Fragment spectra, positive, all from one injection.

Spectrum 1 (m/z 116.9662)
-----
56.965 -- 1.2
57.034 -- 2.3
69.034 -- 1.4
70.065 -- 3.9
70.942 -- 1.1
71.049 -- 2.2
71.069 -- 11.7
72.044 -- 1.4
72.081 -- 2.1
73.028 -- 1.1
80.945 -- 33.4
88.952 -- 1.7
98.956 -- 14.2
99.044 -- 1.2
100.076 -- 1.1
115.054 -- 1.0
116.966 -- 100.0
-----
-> Neutral losses: H2O to 98.956, 2 H2O to 80.945. Elutes at 1.4 min.

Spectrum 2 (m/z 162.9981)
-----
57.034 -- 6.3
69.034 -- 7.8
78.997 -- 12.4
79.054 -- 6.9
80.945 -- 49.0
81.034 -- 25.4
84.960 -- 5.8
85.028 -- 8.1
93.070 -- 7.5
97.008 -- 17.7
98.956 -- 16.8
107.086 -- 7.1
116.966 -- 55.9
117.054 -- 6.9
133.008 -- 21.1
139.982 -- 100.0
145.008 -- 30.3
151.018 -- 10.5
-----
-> Reads as inorganic or metal-containing ion. This scan alone may not settle the call. Estimated probability 0.78. Elutes at 1.3 min.

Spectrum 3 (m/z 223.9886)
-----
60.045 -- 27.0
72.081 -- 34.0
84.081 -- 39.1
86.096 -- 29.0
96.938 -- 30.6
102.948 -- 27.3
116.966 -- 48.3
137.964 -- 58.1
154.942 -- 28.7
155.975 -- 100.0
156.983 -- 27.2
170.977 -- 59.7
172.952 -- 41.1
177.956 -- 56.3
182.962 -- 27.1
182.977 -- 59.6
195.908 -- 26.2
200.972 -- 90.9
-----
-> Reads as inorganic or metal-containing ion. Estimated probability 0.80. Elutes at 1.2 min.

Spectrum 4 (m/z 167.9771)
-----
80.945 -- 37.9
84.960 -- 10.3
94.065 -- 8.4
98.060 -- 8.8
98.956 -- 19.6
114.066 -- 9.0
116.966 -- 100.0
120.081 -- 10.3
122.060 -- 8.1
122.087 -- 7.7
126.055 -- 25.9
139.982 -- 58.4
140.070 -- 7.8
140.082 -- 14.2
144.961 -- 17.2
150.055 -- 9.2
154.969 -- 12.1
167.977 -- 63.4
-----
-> Reads as inorganic or metal-containing ion. This scan alone may not settle the call. Estimated probability 0.78. Elutes at 1.3 min.

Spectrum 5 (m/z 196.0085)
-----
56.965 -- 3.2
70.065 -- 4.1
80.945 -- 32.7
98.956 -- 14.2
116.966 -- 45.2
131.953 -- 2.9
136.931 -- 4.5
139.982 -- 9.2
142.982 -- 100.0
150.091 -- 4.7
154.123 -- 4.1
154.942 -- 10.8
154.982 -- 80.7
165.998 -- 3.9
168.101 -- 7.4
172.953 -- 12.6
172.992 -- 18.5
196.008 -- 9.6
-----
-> Reads as inorganic or metal-containing ion. Estimated probability 0.80. Elutes at 1.3 min.

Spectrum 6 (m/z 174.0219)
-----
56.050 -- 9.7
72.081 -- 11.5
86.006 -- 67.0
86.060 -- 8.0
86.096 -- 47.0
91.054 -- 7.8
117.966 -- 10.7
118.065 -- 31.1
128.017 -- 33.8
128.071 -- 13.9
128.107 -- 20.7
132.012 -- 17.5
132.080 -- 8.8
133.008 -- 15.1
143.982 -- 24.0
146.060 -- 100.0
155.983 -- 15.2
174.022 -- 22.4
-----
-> Tentative composition C6H8NO3S+. Much of the strong signal is not assigned to this ion. Elutes at 1.3 min.

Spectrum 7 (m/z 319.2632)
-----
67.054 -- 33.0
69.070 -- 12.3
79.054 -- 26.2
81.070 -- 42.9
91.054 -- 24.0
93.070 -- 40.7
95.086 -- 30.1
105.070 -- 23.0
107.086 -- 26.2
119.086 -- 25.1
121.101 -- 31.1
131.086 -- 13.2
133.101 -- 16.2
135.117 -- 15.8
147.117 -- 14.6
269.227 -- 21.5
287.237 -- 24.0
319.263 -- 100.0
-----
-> Neutral losses: CH4O to 287.237. Fragments with one fitting formula: 147.117 C11H15+, 135.117 C10H15+, 133.101 C10H13+, 131.086 C10H11+, 121.101 C9H13+, 119.086 C9H11+, 107.086 C8H11+, 105.070 C8H9+, 95.086 C7H11+, 93.070 C7H9+, 91.054 C7H7+, 81.070 C6H9+, 79.054 C6H7+, 69.070 C5H9+, 67.054 C5H7+. Elutes at 1.3 min.

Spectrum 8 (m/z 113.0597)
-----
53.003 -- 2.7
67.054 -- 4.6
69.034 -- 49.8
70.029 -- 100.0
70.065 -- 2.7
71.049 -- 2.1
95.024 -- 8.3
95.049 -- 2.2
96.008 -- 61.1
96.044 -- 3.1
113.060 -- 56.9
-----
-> Likely formula C6H8O2 ([M+H]+, ion C6H9O2+). Elutes at 1.3 min.

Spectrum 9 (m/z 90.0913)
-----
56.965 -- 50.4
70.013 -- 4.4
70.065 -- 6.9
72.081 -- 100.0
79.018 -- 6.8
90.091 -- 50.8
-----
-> [M+H]+ of C4H11NO; a weak lead is Dimethylethanolamine, CN(C)CCO or something close to it. Estimated probability 0.51. Elutes at 1.2 min.
Chance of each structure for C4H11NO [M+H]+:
  0.49 Dimethylethanolamine, CN(C)CCO
  0.51 none of these
Assigned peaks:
  72.081: C4H10N+ (H2O lost)
  90.091: C4H12NO+ (precursor)

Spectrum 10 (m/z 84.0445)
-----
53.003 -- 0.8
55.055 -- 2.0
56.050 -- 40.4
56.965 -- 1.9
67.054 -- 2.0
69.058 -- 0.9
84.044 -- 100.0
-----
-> Likely formula C4H5NO ([M+H]+, ion C4H6NO+). This scan alone may not settle the call. Estimated probability 0.75. Elutes at 1.4 min.
Assigned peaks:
  56.050: C3H6N+ (CO lost)
  84.044: C4H6NO+ (precursor)

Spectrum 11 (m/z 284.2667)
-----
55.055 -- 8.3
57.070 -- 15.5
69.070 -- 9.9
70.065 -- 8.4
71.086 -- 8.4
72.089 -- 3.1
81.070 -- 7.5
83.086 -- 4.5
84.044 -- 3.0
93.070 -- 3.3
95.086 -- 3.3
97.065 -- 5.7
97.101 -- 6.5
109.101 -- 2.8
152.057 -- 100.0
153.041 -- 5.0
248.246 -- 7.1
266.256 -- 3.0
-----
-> Composition C18H35O2+; not identified further. What was isolated is the M+1 isotope of that ion. Elutes at 1.4 min.

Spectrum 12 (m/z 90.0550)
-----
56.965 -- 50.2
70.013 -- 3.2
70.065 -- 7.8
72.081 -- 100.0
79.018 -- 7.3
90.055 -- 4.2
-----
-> Composition C3H8NO2+; not identified further. Much of the strong signal is not assigned to this ion. Elutes at 1.3 min.

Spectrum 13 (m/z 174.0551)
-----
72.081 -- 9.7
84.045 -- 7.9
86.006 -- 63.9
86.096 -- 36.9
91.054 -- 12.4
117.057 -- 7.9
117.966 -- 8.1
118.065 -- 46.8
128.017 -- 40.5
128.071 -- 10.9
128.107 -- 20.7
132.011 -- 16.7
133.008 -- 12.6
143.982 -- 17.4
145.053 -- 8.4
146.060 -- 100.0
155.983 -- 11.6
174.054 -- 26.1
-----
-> Composition C10H8NO2+; not identified further. Elutes at 1.3 min.

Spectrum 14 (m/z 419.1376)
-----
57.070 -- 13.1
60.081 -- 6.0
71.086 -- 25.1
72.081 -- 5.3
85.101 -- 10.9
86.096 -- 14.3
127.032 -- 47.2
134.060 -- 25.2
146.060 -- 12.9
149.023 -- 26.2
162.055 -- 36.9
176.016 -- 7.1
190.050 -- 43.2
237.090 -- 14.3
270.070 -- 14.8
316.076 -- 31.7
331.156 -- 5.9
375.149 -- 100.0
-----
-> Neutral losses: CO2 to 375.149. Fragments with one fitting formula: 86.096 C5H12N+, 85.101 C6H13+, 72.081 C4H10N+, 71.086 C5H11+, 60.081 C3H10N+, 57.070 C4H9+. Tentative formulas, best first: C19H23N4O5S+ (score 0.15, explains 97%). Elutes at 1.3 min.

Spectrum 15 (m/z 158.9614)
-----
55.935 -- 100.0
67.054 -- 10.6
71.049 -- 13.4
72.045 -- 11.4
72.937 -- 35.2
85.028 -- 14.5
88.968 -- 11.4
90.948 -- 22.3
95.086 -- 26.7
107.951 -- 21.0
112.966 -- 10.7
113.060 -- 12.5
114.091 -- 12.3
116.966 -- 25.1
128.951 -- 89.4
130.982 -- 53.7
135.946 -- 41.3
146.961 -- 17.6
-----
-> Reads as inorganic or metal-containing ion. Estimated probability 0.80. Elutes at 1.4 min.

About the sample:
Organism or sample type: Mus musculus
Acquired on: Q Exactive
Preparation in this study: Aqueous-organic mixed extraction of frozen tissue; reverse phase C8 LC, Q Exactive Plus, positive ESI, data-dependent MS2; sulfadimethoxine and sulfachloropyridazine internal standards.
Setting: 2.5 cm from anus
Material: large intestine tissue
Method: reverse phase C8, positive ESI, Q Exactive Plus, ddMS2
Time: 89 days post infection
Treatment: uninfected control
Health: healthy
Project: Mice GIMap Large-Intestine Positive
Accession: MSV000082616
